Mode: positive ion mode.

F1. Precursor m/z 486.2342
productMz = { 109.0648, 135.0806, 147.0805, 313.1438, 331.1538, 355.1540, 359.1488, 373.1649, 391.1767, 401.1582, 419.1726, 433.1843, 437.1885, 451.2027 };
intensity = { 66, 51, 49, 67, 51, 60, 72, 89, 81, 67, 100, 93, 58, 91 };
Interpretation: Ion C23H36NO10+, likely [M+NH4]+ of C23H32O10; structure open. Estimated probability 0.95. tR 6.7 min.
Fragment ions: 109.0648 C7H9O+ | 135.0806 C9H11O+ | 147.0805 C10H11O+ | 355.1540 C21H23O5+ | 359.1488 C20H23O6+ | 373.1649 C21H25O6+

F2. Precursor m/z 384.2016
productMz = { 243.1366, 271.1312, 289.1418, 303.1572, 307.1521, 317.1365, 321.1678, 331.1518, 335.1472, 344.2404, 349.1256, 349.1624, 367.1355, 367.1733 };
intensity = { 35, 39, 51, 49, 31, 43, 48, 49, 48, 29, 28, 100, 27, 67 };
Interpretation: Composition C19H30NO7+; not identified further. A better scan would help confirm this. tR 6.7 min.

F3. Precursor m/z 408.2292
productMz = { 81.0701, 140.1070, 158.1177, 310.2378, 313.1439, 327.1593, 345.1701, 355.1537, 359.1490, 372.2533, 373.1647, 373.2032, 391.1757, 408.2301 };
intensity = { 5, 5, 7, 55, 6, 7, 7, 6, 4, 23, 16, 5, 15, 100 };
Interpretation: Neutral losses: HCl to 372.2533. Small ions: 158.1177 C8H16NO2+, 140.1070 C8H14NO+, 81.0701 C6H9+. No formula scored well. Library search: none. tR 6.7 min.

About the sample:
Source given for the study: Ocean Environmental Samples
Mass spectrometer: Q Exactive
Study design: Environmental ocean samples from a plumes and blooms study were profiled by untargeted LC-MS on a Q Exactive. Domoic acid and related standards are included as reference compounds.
Method: Q Exactive LC-MS
Study: 220420 PlumesBlooms EnvMetabOrbi
